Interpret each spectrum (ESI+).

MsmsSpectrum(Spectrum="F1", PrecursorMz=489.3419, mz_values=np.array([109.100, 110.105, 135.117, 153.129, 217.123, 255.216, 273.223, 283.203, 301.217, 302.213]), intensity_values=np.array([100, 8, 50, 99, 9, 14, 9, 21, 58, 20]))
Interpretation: C26H49O8+; most likely C26H48O8 as [M+H]+. No structure assigned. Confidence 0.73. It comes off at 1160 s.
Assigned peaks: 109.100 = C8H13+; 135.117 = C10H15+; 153.129 = C10H17O+; 217.123 = C14H17O2+

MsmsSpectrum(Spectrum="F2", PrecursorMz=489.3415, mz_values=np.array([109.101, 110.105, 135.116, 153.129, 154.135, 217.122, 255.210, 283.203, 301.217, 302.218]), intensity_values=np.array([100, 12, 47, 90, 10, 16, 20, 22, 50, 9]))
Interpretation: C26H49O8+; most likely C26H48O8 as [M+H]+. No structure assigned. Confidence 0.74. It comes off at 1155 s.
Assigned peaks: 109.101 = C8H13+; 135.116 = C10H15+; 217.122 = C14H17O2+; 255.210 = C19H27+

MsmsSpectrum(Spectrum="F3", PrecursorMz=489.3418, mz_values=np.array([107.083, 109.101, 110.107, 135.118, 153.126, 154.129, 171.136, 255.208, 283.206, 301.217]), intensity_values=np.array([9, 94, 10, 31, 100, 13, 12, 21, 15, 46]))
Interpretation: C26H49O8+; most likely C26H48O8 as [M+H]+. No structure assigned. Confidence 0.74. It comes off at 1156 s.
Assigned peaks: 109.101 = C8H13+; 135.118 = C10H15+; 153.126 = C10H17O+; 171.136 = C10H19O2+; 255.208 = C19H27+

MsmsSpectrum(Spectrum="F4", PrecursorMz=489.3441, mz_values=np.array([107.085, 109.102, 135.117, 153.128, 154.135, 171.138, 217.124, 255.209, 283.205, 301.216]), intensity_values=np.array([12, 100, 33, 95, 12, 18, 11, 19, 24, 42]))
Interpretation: C26H49O8+; most likely C26H48O8 as [M+H]+. No structure assigned. Confidence 0.74. It comes off at 1159 s.
Assigned peaks: 107.085 = C8H11+; 109.102 = C8H13+; 135.117 = C10H15+; 153.128 = C10H17O+; 171.138 = C10H19O2+; 217.124 = C14H17O2+; 255.209 = C19H27+

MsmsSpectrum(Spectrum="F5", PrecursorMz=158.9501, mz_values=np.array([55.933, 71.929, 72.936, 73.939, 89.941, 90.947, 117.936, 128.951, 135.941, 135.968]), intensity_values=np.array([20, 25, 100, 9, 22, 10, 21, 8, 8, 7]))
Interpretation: Reads as inorganic or metal-containing ion. Confidence 0.80. It comes off at 1669 s.

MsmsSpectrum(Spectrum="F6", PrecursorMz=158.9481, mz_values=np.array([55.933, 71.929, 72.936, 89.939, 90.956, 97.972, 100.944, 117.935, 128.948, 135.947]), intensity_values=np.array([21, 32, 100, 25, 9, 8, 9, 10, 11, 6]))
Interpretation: Reads as inorganic or metal-containing ion. Confidence 0.80. It comes off at 1671 s.

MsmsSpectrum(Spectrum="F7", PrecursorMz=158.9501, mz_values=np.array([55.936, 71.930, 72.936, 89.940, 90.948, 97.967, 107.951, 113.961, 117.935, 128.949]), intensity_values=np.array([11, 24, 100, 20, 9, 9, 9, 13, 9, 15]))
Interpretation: Reads as inorganic or metal-containing ion. Confidence 0.80. It comes off at 1666 s.

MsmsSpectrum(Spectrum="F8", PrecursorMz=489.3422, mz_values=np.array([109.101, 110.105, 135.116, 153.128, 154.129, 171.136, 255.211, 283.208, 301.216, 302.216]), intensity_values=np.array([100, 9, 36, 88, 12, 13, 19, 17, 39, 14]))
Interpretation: C26H49O8+; most likely C26H48O8 as [M+H]+. No structure assigned. Confidence 0.74. It comes off at 1158 s.
Assigned peaks: 109.101 = C8H13+; 135.116 = C10H15+; 153.128 = C10H17O+; 171.136 = C10H19O2+; 255.211 = C19H27+

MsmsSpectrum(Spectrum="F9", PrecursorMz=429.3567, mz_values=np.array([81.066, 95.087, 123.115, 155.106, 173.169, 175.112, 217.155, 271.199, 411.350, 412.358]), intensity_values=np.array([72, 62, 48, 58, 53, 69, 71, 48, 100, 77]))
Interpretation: Ion formula probably C25H49O5+. Confidence 0.61. It comes off at 1460 s.
Assigned peaks: 95.087 = C7H11+; 123.115 = C9H15+; 155.106 = C9H15O2+; 175.112 = C12H15O+; 411.350 = C25H47O4+ (loss of H2O)

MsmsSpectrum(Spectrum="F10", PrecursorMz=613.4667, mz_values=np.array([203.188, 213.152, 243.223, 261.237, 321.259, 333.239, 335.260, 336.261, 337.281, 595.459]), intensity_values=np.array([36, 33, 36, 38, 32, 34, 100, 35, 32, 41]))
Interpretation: Ion formula probably C35H65O8+. A better scan would help confirm this. It comes off at 1408 s.

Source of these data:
Organism or sample type: Eremophila georgei
Mass spectrometer: micrOTOF-Q II
Preparation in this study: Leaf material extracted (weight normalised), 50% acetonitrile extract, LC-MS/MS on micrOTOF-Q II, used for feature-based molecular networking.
Phylogenetic clade: h12
Setting: eremean
Material: leaf extract
Study: Plant tribe Myoporeae: 291 species and subspecies
Accession: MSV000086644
